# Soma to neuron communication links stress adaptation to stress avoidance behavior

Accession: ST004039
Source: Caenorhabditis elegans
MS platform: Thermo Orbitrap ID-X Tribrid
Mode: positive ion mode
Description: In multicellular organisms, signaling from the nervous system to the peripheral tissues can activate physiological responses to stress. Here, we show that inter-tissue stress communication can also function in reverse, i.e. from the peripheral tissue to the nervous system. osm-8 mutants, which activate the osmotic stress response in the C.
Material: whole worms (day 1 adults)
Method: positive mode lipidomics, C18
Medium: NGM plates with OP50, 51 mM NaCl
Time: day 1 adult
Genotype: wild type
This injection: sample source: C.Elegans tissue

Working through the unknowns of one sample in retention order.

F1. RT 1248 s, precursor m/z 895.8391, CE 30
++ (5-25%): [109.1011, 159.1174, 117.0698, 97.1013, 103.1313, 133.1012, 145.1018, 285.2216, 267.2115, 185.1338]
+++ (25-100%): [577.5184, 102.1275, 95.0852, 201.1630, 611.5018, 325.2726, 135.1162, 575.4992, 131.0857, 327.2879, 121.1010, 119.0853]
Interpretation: By mass alone: 135.1162 C10H15+, 133.1012 C10H13+, 131.0857 C10H11+, 121.1010 C9H13+, 119.0853 C9H11+, 117.0698 C9H9+, 109.1011 C8H13+, 102.1275 C6H16N+, 97.1013 C7H13+, 95.0852 C7H11+. No confident formula. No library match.

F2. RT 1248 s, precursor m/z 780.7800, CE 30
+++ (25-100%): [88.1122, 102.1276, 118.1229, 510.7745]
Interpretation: Best ion formula, uncertain: C50H102NO4+.

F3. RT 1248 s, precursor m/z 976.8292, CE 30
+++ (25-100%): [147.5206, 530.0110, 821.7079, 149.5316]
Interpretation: Best ion formula, uncertain: C63H110NO6+. A better scan would help confirm this. Some main peaks are unassigned, so the spectrum may be mixed.

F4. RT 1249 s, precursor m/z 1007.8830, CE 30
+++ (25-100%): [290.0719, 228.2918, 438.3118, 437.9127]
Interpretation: Best ion formula, uncertain: C65H116NO6+. What was isolated is the M+1 isotope of that ion.

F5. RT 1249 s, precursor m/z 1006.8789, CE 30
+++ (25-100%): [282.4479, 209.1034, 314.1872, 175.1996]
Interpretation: Best ion formula, uncertain: C65H116NO6+. Some main peaks are unassigned, so the spectrum may be mixed.

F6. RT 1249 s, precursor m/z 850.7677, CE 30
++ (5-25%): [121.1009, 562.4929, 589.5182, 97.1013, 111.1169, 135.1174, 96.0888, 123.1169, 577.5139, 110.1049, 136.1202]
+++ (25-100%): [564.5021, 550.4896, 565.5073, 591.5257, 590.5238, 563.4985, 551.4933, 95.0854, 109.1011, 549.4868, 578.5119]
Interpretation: By mass alone: 123.1169 C9H15+, 121.1009 C9H13+, 111.1169 C8H15+, 109.1011 C8H13+, 97.1013 C7H13+, 95.0854 C7H11+. No confident formula. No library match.

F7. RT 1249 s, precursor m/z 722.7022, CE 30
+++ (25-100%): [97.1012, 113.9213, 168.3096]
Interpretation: Best ion formula, uncertain: C46H92NO4+. A better scan would help confirm this. Some main peaks are unassigned, so the spectrum may be mixed.

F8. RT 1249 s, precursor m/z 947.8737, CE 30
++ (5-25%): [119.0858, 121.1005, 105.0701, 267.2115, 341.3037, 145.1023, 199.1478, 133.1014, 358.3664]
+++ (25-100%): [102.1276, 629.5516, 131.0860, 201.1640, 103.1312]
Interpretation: By mass alone: 133.1014 C10H13+, 121.1005 C9H13+, 105.0701 C8H9+, 102.1276 C6H16N+. No confident formula. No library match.

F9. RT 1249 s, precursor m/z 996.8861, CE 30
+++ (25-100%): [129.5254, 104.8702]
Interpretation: Best ion formula, uncertain: C64H116NO6+. What was isolated is the M+2 isotope of that ion.

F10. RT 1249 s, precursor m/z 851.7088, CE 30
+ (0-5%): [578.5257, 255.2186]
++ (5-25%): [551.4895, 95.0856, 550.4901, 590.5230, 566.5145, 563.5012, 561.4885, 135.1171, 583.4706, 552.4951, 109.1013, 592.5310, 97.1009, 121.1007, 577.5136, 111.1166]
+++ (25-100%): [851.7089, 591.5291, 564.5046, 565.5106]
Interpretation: Best ion formula, uncertain: C53H96NaO6+. A better scan would help confirm this. The spectrum may be mixed.

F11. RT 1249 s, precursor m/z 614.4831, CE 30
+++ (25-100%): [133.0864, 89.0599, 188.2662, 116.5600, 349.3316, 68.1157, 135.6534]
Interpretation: Ion C31H68NO10+, likely [M+NH4]+ of C31H64O10; structure open.
Peak formulas, by exact mass: m/z 89.0599 C4H9O2+; m/z 133.0864 C6H13O3+
Ranked candidates for C31H64O10 [M+NH4]+: 22% CCCCCCCCCCCCCOCCOCCOCCOCCOCCOCCOCCOCCOCCO; 78% other

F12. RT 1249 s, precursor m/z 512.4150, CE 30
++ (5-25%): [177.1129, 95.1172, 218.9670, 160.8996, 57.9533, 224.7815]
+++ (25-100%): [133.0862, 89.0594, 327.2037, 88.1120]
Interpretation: Best ion formula, uncertain: C26H58NO8+. A better scan would help confirm this.
Peak formulas, by exact mass: m/z 89.0594 C4H9O2+; m/z 133.0862 C6H13O3+

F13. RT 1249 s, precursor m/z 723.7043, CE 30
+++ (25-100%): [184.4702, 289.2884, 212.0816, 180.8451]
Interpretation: Best ion formula, uncertain: C46H92NO4+. What was isolated is the M+1 isotope of that ion.

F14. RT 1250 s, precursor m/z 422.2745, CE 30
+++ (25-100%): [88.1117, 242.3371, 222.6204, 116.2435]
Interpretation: Best ion formula, uncertain: C20H40NO8+. This ion alone may not settle the call. Some main peaks are unassigned, so the spectrum may be mixed.

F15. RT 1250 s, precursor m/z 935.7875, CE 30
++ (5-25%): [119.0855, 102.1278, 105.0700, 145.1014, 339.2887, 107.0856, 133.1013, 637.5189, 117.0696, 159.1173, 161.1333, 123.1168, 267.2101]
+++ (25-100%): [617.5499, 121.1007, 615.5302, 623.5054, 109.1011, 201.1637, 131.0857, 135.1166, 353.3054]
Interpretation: Best ion formula, uncertain: C60H104NO6+. What was isolated is the M+1 isotope of that ion.

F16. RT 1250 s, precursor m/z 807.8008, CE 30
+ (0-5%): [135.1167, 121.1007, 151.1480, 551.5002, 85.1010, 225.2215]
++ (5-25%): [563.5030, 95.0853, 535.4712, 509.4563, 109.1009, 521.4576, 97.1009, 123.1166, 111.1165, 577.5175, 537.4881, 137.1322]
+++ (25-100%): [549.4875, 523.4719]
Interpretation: By mass alone: 137.1322 C10H17+, 123.1166 C9H15+, 111.1165 C8H15+, 109.1009 C8H13+, 97.1009 C7H13+, 95.0853 C7H11+. No confident formula. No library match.

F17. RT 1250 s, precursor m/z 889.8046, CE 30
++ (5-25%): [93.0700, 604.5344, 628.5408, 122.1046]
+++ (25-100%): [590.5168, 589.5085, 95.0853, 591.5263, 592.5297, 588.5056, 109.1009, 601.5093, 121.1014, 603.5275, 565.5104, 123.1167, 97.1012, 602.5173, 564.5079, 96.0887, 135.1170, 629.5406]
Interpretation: Best ion formula, uncertain: C56H106NO6+. What was isolated is the M+1 isotope of that ion.

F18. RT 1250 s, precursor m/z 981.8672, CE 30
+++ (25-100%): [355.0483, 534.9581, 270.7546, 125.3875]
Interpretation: Best ion formula, uncertain: C63H114NO6+. What was isolated is the M+1 isotope of that ion.

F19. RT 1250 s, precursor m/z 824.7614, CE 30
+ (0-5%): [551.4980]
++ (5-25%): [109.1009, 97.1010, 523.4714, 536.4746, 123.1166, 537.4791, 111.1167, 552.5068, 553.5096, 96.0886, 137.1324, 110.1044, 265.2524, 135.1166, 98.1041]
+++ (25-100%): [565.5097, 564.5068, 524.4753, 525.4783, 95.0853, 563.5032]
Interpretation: Best ion formula, uncertain: C51H100NO6+. What was isolated is the M+2 isotope of that ion.

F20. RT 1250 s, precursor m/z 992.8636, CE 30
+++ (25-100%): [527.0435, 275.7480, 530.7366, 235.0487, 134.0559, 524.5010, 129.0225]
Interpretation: Best ion formula, uncertain: C64H114NO6+. Some main peaks are unassigned, so the spectrum may be mixed.

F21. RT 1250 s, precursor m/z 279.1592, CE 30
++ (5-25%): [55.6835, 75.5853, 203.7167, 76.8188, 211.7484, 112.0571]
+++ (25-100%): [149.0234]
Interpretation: Ion C16H23O4+, likely [M+H]+ of C16H22O4; structure open. Class: Benzene and substituted derivatives. A better scan would help confirm this.
Peak formulas, by exact mass: m/z 149.0234 C8H5O3+
Ranked candidates for C16H22O4 [M+H]+: 29% Dibutyl phthalate, CCCCOC(=O)c1ccccc1C(=O)OCCCC; 14% Diisobutyl phthalate, CC(C)COC(=O)c1ccccc1C(=O)OCC(C)C; 4% Octyl hydrogen phthalate, CCCCCCCCOC(=O)c1ccccc1C(=O)O; 53% other

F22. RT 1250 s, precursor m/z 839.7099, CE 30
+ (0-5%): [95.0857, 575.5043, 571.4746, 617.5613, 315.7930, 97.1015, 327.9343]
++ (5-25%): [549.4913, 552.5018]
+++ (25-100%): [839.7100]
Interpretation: Best ion formula, uncertain: C52H96NaO6+.
